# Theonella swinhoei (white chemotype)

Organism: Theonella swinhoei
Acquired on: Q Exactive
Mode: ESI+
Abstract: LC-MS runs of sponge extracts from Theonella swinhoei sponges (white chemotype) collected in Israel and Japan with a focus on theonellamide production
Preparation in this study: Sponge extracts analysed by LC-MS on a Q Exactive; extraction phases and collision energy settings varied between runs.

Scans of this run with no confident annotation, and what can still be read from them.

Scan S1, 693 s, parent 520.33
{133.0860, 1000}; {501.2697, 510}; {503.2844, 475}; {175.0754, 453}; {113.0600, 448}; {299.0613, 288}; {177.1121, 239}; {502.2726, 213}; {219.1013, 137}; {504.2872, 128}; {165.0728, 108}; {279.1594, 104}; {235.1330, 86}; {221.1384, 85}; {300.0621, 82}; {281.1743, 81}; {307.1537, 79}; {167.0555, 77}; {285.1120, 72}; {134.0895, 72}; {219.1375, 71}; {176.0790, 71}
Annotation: Small ions: 113.0600 C6H9O2+.

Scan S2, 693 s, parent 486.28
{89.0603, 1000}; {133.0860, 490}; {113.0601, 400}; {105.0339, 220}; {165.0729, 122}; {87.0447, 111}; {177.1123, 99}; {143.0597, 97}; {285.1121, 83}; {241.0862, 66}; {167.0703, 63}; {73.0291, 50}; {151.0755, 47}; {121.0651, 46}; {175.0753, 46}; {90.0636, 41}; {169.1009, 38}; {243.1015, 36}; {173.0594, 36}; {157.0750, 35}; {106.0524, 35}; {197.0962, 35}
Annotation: Small ions: 113.0601 C6H9O2+, 89.0603 C4H9O2+, 87.0447 C4H7O2+, 73.0291 C3H5O2+. Commonly read as 89.0603 (polyethylene glycol unit), though other structures fit.

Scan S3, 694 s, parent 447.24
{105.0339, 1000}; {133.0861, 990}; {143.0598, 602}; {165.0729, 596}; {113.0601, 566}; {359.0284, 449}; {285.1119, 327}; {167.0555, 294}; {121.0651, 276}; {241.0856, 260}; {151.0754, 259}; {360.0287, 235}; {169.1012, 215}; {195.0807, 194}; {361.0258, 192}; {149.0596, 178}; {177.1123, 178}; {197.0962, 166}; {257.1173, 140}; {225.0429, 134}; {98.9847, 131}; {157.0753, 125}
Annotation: Small ions: 121.0651 C8H9O+, 113.0601 C6H9O2+.

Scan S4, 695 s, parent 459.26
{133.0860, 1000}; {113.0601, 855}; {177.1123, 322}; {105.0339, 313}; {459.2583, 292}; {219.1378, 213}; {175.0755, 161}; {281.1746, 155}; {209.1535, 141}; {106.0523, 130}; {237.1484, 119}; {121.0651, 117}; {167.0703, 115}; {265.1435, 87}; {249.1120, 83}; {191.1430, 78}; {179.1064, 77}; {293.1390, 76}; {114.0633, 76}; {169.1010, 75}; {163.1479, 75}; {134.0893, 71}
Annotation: Small ions: 121.0651 C8H9O+, 113.0601 C6H9O2+.

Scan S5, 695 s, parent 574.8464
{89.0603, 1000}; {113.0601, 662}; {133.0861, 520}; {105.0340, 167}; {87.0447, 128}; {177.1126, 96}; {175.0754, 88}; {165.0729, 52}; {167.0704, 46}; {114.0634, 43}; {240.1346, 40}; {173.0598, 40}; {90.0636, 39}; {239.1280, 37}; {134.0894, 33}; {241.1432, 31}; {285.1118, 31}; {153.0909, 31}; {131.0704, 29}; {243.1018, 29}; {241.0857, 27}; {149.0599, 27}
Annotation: Small ions: 113.0601 C6H9O2+, 89.0603 C4H9O2+, 87.0447 C4H7O2+. Commonly read as 89.0603 (polyethylene glycol unit), though other structures fit.

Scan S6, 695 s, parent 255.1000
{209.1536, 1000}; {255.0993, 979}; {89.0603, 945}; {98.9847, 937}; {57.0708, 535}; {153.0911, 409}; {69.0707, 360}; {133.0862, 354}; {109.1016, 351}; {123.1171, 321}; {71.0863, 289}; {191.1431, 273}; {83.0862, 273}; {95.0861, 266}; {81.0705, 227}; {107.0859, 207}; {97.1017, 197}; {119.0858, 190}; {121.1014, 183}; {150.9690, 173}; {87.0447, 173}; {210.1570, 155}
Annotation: Small ions: 121.1014 C9H13+, 119.0858 C9H11+, 109.1016 C8H13+, 107.0859 C8H11+, 97.1017 C7H13+, 95.0861 C7H11+, 89.0603 C4H9O2+, 87.0447 C4H7O2+, 83.0862 C6H11+, 81.0705 C6H9+, 71.0863 C5H11+, 69.0707 C5H9+, 57.0708 C4H9+. Commonly read as 89.0603 (polyethylene glycol unit), though other structures fit.

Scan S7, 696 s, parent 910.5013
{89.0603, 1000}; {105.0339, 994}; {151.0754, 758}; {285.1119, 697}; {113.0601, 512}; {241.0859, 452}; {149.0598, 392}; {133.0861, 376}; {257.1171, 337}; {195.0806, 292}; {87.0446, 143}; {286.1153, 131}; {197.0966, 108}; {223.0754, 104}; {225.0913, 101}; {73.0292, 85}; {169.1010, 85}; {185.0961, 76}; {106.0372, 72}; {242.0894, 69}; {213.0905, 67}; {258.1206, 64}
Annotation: Small ions: 113.0601 C6H9O2+, 89.0603 C4H9O2+, 87.0446 C4H7O2+, 73.0292 C3H5O2+. Commonly read as 89.0603 (polyethylene glycol unit), though other structures fit.

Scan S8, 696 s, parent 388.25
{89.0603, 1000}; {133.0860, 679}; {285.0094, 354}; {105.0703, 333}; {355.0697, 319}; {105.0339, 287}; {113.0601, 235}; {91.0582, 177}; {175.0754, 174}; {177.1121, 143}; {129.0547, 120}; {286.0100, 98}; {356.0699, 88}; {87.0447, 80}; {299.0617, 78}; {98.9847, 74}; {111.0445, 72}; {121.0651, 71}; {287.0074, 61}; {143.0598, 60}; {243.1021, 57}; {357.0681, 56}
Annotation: Reads as magnesium adduct ion (MgC14H37N4O5Na+).
